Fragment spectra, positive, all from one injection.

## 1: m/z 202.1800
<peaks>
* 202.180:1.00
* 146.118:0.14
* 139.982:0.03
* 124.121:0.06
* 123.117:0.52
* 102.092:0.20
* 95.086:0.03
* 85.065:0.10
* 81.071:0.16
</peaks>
Likely 4-Hydroxy-1-(2-hydroxyethyl)-2,2,6,6-tetramethylpiperidine, CC1(C)CC(O)CC(C)(C)N1CCO (C11H23NO2, [M+H]+). Confidence 0.79. tR 1.7 min.
Fragment ions: 202.180 C11H24NO2+ (precursor); 146.118 C7H16NO2+; 102.092 C5H12NO+; 95.086 C7H11+; 85.065 C5H9O+; 81.071 C6H9+
Chance of each structure for C11H23NO2 [M+H]+: 4-Hydroxy-1-(2-hydroxyethyl)-2,2,6,6-tetramethylpiperidine, CC1(C)CC(O)CC(C)(C)N1CCO: 0.79; 1-(1-hydroxyethyl)-2,2,6,6-tetramethylpiperidin-4-ol, CC(O)N1C(C)(C)CC(O)CC1(C)C: 0.05; none of these: 0.16

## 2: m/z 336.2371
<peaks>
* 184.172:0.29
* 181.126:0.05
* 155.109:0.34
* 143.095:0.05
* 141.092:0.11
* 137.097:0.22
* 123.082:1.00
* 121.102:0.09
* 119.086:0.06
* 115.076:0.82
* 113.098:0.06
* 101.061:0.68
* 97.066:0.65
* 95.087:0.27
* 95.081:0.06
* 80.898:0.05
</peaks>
Composition C16H34NO6+; not identified further. This scan alone may not settle the call. Some main peaks are unassigned, so the spectrum may be mixed. tR 1.7 min.

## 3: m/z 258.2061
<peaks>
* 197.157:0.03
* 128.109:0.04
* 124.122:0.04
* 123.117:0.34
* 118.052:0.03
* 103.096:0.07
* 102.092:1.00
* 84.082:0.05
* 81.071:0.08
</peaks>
Tentative formulas, best first: C14H28NO3+, score 0.70. Top candidate: [M+H]+ of C14H27NO3. Assuming C14H28NO3+: main product ions: 102.092 C5H12NO+, 81.071 C6H9+. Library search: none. tR 1.7 min.

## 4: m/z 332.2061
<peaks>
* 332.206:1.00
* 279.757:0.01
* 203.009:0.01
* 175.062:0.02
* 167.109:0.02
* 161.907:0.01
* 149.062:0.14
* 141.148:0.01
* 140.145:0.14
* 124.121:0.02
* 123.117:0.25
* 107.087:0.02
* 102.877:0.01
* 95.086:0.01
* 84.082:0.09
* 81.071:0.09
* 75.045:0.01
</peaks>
By mass alone: 107.087 C8H11+, 84.082 C5H10N+, 81.071 C6H9+. Formula: undetermined. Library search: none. tR 1.7 min.

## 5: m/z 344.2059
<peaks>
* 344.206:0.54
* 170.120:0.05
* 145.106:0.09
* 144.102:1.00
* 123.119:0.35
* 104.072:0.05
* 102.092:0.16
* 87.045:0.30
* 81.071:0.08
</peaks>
By mass alone: 102.092 C5H12NO+, 87.045 C4H7O2+. Formula: undetermined. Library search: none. tR 1.7 min.

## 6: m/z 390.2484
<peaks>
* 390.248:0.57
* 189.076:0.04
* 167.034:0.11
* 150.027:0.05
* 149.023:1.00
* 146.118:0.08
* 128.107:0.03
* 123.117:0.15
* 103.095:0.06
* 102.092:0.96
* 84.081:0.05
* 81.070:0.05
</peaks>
C19H36NO7+; most likely C19H35NO7 as [M+H]+. No structure assigned. Confidence 0.83. tR 1.7 min.
Fragment ions: 390.248 C19H36NO7+ (precursor); 189.076 C8H13O5+; 167.034 C8H7O4+; 149.023 C8H5O3+; 146.118 C7H16NO2+; 102.092 C5H12NO+; 84.081 C5H10N+; 81.070 C6H9+
Chance of each structure for C19H35NO7 [M+H]+: CC1(C)CC(OC(=O)CCC(=O)OCCOCCO)CC(C)(C)N1CCO (in silico): 0.16; none of these: 0.84

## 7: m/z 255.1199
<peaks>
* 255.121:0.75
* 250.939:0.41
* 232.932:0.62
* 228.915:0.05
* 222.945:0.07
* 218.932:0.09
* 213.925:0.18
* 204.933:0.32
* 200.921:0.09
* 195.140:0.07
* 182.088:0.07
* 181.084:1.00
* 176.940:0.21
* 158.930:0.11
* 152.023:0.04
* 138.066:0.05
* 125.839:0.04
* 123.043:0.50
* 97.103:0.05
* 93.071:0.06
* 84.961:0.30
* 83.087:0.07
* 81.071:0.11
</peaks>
Best ion formula, uncertain: C11H20NaO5+. Another ion of the same compound would help confirm this. tR 1.7 min.

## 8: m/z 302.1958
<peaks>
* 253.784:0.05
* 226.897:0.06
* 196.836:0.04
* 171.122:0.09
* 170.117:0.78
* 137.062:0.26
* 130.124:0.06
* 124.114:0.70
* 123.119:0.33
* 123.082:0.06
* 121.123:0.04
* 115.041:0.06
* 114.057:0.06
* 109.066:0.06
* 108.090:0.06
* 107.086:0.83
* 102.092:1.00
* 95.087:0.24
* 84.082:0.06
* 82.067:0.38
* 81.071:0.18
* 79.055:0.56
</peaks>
By mass alone: 107.086 C8H11+, 102.092 C5H12NO+, 79.055 C6H7+. Tentative formulas, best first: C15H28NO5+, score 0.29. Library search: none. tR 1.7 min.

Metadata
Listed for the study as a whole: Homo sapiens, environmental samples
MS platform: Orbitrap (Q-Exactive)
Study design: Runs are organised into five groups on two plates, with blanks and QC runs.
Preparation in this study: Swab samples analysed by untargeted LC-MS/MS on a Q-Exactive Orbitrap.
Material: swab
